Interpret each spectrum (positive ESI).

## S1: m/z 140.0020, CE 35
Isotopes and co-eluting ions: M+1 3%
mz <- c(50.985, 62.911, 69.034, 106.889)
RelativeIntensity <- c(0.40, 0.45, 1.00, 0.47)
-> Reads as inorganic or metal-containing ion. RT 7.0 min.

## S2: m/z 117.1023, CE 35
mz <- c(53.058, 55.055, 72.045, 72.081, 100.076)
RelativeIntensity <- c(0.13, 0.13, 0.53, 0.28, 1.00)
annotation <- c(NA, "C4H7+ (CH6N2O lost)", "C3H6NO+ (C2H7N lost)", "C4H10N+ (CH3NO lost)", "C5H10NO+ (NH3 lost)")
-> Likely formula C5H12N2O ([M+H]+, ion C5H13N2O+). The spectrum may be mixed. RT 7.0 min.

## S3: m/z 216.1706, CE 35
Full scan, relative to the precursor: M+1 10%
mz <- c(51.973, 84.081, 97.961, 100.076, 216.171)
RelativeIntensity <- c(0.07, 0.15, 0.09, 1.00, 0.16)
annotation <- c(NA, "C5H10N+", NA, "C5H10NO+", "precursor")
-> Tentative composition C10H22N3O2+. RT 7.0 min.

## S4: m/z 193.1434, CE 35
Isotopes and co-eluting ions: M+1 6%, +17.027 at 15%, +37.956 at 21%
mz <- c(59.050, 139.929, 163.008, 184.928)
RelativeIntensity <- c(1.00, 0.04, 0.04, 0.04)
annotation <- c("C3H7O+", NA, NA, NA)
-> Likely formula C9H20O4 ([M+H]+, ion C9H21O4+). RT 7.0 min.

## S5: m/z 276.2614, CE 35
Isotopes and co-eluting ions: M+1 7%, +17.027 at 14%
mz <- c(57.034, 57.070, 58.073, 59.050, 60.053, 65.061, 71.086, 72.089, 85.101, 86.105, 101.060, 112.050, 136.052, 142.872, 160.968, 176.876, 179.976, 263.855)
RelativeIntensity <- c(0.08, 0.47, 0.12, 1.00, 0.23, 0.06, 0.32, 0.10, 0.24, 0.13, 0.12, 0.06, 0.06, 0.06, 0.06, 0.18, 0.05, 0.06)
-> Likely formula C16H34O3 ([M+H]+, ion C16H35O3+). The selected precursor is its M+1 isotope peak. RT 7.0 min.

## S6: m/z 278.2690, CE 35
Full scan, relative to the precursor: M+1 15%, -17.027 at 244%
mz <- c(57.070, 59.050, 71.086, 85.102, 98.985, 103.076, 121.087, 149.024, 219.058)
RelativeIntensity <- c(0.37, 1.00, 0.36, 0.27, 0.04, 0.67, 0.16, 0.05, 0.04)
annotation <- c("C4H9+", "C3H7O+", "C5H11+", "C6H13+", NA, "C5H11O2+", "C5H13O3+", NA, NA)
-> [M+NH4]+ of C15H32O3; a weak lead is 1-[2-(2-methoxyethoxy)ethoxy]decane, CCCCCCCCCCOCCOCCOC or something close to it. RT 7.0 min.
Ranked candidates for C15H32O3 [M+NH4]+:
- 1-[2-(2-methoxyethoxy)ethoxy]decane, CCCCCCCCCCOCCOCCOC 0.52
- 2-(1-decoxypropan-2-yloxy)ethanol, CCCCCCCCCCOCC(C)OCCO 0.04
- not listed 0.44

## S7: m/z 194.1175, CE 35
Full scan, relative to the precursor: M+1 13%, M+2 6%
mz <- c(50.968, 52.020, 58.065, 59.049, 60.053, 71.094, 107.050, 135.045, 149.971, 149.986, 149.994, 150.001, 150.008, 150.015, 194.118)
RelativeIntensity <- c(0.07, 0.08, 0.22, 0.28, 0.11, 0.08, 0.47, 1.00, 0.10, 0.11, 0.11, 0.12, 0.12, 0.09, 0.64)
annotation <- c(NA, NA, "C3H8N+", "C3H7O+", NA, NA, "C7H7O+ (C4H9NO lost)", "C8H7O2+ (C3H9N lost)", NA, NA, NA, NA, NA, NA, "precursor")
-> Likely formula C11H15NO2 ([M+H]+, ion C11H16NO2+). RT 7.0 min.

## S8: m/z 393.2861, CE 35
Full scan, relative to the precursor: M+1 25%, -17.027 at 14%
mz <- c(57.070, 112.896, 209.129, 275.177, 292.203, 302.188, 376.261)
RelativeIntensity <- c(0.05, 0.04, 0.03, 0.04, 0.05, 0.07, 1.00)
annotation <- c("C4H9+", NA, NA, "C16H23N2O2+", "C16H26N3O2+", NA, "C21H34N3O3+ (NH3 lost)")
-> [M+NH4]+ of C21H33N3O3; a weak lead is CC(C)(C)C(=O)Nc1cc(NC(=O)C(C)(C)C)cc(NC(=O)C(C)(C)C)c1 or something close to it. RT 7.0 min.
Ranked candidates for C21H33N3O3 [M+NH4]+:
- CC(C)(C)C(=O)Nc1cc(NC(=O)C(C)(C)C)cc(NC(=O)C(C)(C)C)c1 0.36
- not listed 0.64

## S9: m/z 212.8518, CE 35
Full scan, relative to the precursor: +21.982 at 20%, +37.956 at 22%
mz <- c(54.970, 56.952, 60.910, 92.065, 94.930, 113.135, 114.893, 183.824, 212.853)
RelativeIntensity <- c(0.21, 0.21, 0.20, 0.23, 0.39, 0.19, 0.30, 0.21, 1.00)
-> Reads as inorganic or metal-containing ion. RT 7.0 min.

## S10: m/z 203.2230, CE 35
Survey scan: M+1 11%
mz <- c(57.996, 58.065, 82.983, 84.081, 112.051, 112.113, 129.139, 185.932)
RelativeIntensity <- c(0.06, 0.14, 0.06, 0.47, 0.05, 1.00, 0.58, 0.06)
annotation <- c(NA, "C3H8N+", NA, "C5H10N+", NA, NA, "C7H17N2+ from *CCCCNCCCN", NA)
-> Best structure, with high confidence: Spermine, NCCCNCCCCNCCCN (C10H26N4, [M+H]+). RT 7.0 min.
Ranked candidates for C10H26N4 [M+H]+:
- Spermine, NCCCNCCCCNCCCN 0.92
- not listed 0.08

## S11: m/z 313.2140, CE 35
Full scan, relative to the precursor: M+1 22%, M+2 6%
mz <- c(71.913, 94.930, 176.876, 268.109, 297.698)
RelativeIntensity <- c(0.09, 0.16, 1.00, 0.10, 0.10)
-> Composition C16H34KO3+; not identified further. This ion alone may not settle the call. Some main peaks are unassigned, so the spectrum may be mixed. RT 7.0 min.

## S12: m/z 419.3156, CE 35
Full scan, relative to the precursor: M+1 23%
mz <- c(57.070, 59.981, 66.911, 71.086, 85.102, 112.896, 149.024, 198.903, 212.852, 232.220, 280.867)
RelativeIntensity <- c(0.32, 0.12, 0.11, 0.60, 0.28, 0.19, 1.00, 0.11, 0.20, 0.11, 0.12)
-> Candidate ion formulas, none certain: C26H43O4+, score 0.68. If right, neutral C26H42O4, [M+H]+. Under C26H43O4+: main product ions: 149.024 C8H5O3+, 85.102 C6H13+, 71.086 C5H11+, 57.070 C4H9+. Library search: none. RT 7.0 min.

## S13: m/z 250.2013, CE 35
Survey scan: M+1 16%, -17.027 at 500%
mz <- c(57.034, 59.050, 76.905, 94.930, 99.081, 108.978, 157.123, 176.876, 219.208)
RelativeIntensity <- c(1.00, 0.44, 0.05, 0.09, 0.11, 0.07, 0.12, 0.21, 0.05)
annotation <- c("C3H5O+", "C3H7O+", NA, NA, "C6H11O+", NA, "C9H17O2+ (C3H11NO2 lost)", NA, NA)
-> Tentative composition C12H28NO4+. RT 7.0 min.
Ranked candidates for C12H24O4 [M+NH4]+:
- C=CCOCC(C)OCC(C)OCC(C)O 0.31
- 2-[2-(2-prop-2-enoxypropoxy)propoxy]propan-1-ol, C=CCOC(C)COC(C)COC(C)CO 0.05
- not listed 0.64

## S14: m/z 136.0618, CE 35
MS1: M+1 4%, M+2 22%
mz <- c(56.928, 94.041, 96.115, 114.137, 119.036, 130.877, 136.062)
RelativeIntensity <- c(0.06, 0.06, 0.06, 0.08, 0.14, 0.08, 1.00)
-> Composition C5H6N5+; not identified further. RT 7.0 min.

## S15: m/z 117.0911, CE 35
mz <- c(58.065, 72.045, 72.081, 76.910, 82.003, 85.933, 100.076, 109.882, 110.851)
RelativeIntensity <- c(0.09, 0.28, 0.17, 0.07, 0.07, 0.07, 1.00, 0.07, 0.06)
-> Likely formula C6H12O2 ([M+H]+, ion C6H13O2+). Some main peaks are unassigned, so the spectrum may be mixed. The spectrum may be mixed. RT 7.0 min.

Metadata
Sample origin: Vibrio cholerae
MS platform: Thermo Fusion Orbitrap
Method: hilic pos
Strain: N16961 background
Material: bacterial cells
Run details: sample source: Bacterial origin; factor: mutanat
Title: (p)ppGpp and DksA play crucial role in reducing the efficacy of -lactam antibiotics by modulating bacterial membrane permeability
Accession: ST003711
